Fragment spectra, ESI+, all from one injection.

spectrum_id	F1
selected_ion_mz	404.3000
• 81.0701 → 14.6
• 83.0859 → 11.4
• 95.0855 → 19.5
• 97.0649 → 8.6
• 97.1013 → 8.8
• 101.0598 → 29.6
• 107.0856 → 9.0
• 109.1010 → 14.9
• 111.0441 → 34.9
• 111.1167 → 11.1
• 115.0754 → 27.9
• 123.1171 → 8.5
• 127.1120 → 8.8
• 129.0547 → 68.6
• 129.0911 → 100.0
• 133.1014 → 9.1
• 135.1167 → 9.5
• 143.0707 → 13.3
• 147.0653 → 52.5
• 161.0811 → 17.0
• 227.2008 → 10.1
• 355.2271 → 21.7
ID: Ion C21H42NO6+, likely [M+NH4]+ of C21H38O6; structure open. This scan alone may not settle the call. It comes off at 11.0 min.
Annotated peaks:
- 81.0701 C6H9+
- 83.0859 C6H11+
- 95.0855 C7H11+
- 97.0649 C6H9O+
- 97.1013 C7H13+
- 101.0598 C5H9O2+
- 107.0856 C8H11+
- 109.1010 C8H13+
- 111.0441 C6H7O2+
- 111.1167 C8H15+
- 115.0754 C6H11O2+
- 123.1171 C9H15+
- 127.1120 C8H15O+
- 129.0547 C6H9O3+
- 129.0911 C7H13O2+
- 133.1014 C10H13+
- 135.1167 C10H15+
- 143.0707 C7H11O3+
- 147.0653 C6H11O4+
- 161.0811 C7H13O4+
- 227.2008 C14H27O2+ (C7H15NO4 lost)

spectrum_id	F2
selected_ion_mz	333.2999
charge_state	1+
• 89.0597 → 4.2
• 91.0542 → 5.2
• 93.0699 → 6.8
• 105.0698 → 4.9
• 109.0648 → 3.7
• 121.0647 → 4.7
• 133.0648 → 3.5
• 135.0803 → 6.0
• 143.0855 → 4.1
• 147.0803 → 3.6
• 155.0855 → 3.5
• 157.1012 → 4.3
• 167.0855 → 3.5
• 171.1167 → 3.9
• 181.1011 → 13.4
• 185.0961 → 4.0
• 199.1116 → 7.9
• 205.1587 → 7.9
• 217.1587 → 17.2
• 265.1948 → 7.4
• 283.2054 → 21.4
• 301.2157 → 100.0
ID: Ion formula probably C19H41O4+. Much of the strong signal is not assigned to this ion. It comes off at 10.9 min.

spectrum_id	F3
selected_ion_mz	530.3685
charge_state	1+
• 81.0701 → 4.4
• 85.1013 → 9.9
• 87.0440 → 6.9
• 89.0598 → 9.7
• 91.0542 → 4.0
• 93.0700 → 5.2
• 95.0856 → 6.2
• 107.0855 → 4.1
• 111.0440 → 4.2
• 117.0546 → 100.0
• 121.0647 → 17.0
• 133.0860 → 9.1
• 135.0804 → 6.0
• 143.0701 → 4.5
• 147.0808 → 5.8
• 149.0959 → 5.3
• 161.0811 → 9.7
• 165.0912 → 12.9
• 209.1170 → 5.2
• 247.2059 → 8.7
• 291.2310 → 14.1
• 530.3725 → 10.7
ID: [M+NH4]+ of C28H48O8; a weak lead is CCCCCCCCCc1ccc(OCCOCCOCCOCCOCCOCC(=O)OC)cc1 or something close to it. It comes off at 11.0 min.
Annotated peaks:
- 81.0701 C6H9+
- 85.1013 C6H13+
- 87.0440 C4H7O2+
- 91.0542 C7H7+
- 93.0700 C7H9+
- 95.0856 C7H11+
- 107.0855 C8H11+
- 111.0440 C6H7O2+
- 117.0546 C5H9O3+
- 121.0647 C8H9O+
- 135.0804 C9H11O+
- 143.0701 C7H11O3+
- 147.0808 C10H11O+
- 149.0959 C10H13O+
- 161.0811 C7H13O4+
- 165.0912 C10H13O2+
- 209.1170 C12H17O3+
- 247.2059 C17H27O+
- 291.2310 C19H31O2+
- 530.3725 C28H52NO8+ precursor
Candidates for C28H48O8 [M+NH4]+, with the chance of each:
- CCCCCCCCCc1ccc(OCCOCCOCCOCCOCCOCC(=O)OC)cc1: 0.27
- CCCCCCC(C)(C)c1ccc(OCCOCCOCCOCCOCCOCC(=O)OC)cc1 (in silico): 0.09
- other: 0.64

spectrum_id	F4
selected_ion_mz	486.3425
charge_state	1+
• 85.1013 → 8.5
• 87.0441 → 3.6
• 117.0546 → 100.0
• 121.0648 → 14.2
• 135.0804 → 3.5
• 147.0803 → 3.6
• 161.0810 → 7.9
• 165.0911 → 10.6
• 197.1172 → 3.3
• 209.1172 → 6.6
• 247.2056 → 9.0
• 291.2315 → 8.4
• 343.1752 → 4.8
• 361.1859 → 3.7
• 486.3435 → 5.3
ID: [M+NH4]+ of C26H44O7; a weak lead is CCCCCCCCCc1ccc(OCCOCCOCCOCCOCC(=O)OC)cc1 or something close to it. It comes off at 11.0 min.
Annotated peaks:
- 85.1013 C6H13+
- 117.0546 C5H9O3+
- 121.0648 C8H9O+
- 161.0810 C7H13O4+
- 165.0911 C10H13O2+
- 209.1172 C12H17O3+
- 247.2056 C17H27O+
- 291.2315 C19H31O2+ (C7H17NO5 lost)
- 343.1752 C17H27O7+ (C9H21N lost)
- 486.3435 C26H48NO7+ precursor

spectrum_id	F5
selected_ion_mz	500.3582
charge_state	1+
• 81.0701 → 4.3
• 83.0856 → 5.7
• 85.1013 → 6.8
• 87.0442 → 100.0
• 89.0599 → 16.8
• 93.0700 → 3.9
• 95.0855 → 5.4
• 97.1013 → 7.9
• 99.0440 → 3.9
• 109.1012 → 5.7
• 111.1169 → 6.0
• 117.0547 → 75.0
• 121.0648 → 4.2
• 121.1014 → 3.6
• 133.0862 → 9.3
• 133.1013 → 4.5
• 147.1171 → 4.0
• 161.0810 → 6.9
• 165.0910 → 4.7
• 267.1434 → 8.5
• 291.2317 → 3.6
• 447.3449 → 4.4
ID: Ion formula probably C27H50NO7+. It comes off at 11.0 min.
Annotated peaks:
- 81.0701 C6H9+
- 83.0856 C6H11+
- 85.1013 C6H13+
- 87.0442 C4H7O2+
- 95.0855 C7H11+
- 97.1013 C7H13+
- 109.1012 C8H13+
- 111.1169 C8H15+
- 117.0547 C5H9O3+
- 121.0648 C8H9O+
- 133.1013 C10H13+
- 161.0810 C7H13O4+
- 165.0910 C10H13O2+
- 267.1434 C11H23O7+

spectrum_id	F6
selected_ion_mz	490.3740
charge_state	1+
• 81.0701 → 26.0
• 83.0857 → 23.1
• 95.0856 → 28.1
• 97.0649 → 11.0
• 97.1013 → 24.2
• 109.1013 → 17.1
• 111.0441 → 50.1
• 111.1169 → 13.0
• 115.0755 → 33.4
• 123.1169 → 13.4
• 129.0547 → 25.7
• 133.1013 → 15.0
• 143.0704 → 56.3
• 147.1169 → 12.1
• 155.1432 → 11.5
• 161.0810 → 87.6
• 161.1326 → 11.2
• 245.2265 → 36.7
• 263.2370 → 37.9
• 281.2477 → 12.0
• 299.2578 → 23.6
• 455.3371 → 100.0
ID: [M+NH4]+ of C26H48O7; a weak lead is CCCCCCCCC(O)C(CCCCCCCC(=O)OCC)OC(=O)CCCCC(=O)O or something close to it. It comes off at 11.0 min.
Annotated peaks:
- 81.0701 C6H9+
- 83.0857 C6H11+
- 95.0856 C7H11+
- 97.0649 C6H9O+
- 97.1013 C7H13+
- 109.1013 C8H13+
- 111.0441 C6H7O2+
- 111.1169 C8H15+
- 115.0755 C6H11O2+
- 123.1169 C9H15+
- 129.0547 C6H9O3+
- 133.1013 C10H13+
- 143.0704 C7H11O3+
- 147.1169 C11H15+
- 155.1432 C10H19O+
- 161.0810 C7H13O4+
- 161.1326 C12H17+
- 245.2265 C18H29+
- 263.2370 C18H31O+
- 281.2477 C18H33O2+
- 299.2578 C18H35O3+ (C8H17NO4 lost)
- 455.3371 C26H47O6+ (H2O + NH3 lost)

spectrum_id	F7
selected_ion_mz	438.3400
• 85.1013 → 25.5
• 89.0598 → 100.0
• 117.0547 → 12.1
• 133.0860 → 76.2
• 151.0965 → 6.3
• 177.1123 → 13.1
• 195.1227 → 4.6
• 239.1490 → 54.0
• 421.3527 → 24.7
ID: Ion formula probably C22H48NO7+. It comes off at 11.0 min.
Annotated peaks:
- 85.1013 C6H13+
- 89.0598 C4H9O2+
- 117.0547 C5H9O3+
- 133.0860 C6H13O3+
- 151.0965 C6H15O4+
- 177.1123 C8H17O4+
- 195.1227 C8H19O5+
- 239.1490 C10H23O6+ (C12H25NO lost)

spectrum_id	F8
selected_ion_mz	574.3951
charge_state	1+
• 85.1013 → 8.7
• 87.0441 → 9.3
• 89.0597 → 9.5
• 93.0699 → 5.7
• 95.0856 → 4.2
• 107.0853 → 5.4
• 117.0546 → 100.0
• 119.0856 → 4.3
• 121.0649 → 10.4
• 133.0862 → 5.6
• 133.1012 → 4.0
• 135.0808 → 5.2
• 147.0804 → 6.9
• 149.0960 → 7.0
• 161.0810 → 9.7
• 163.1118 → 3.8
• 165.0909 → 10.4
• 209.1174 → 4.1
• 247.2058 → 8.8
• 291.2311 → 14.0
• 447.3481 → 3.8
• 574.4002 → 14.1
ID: [M+NH4]+ of C30H52O9; a weak lead is CCCCCCCCCc1ccc(OCCOCCOCCOCCOCCOCCOCC(=O)OC)cc1 or something close to it. Class: Phenol ethers. It comes off at 10.9 min.
Annotated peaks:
- 85.1013 C6H13+
- 87.0441 C4H7O2+
- 89.0597 C4H9O2+
- 93.0699 C7H9+
- 95.0856 C7H11+
- 107.0853 C8H11+
- 117.0546 C5H9O3+
- 119.0856 C9H11+
- 121.0649 C8H9O+
- 133.0862 C6H13O3+
- 133.1012 C10H13+
- 135.0808 C9H11O+
- 147.0804 C10H11O+
- 149.0960 C10H13O+
- 161.0810 C7H13O4+
- 165.0909 C10H13O2+
- 209.1174 C12H17O3+
- 247.2058 C17H27O+
- 291.2311 C19H31O2+
- 574.4002 C30H56NO9+ precursor
Candidates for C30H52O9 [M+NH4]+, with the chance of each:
- CCCCCCCCCc1ccc(OCCOCCOCCOCCOCCOCCOCC(=O)OC)cc1: 0.41
- CCCCCCCCCc1ccc(OCCOCCOCCOCCOCCOCCOCCC(=O)O)cc1: 0.19
- other: 0.40

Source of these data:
Source given for the study: environmental samples
Acquired on: Q Exactive
Preparation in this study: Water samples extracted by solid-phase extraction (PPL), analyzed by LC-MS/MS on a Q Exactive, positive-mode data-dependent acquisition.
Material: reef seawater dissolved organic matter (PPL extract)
Extract: solid-phase extraction (PPL)
Setting: coral reef, Moorea
Dataset: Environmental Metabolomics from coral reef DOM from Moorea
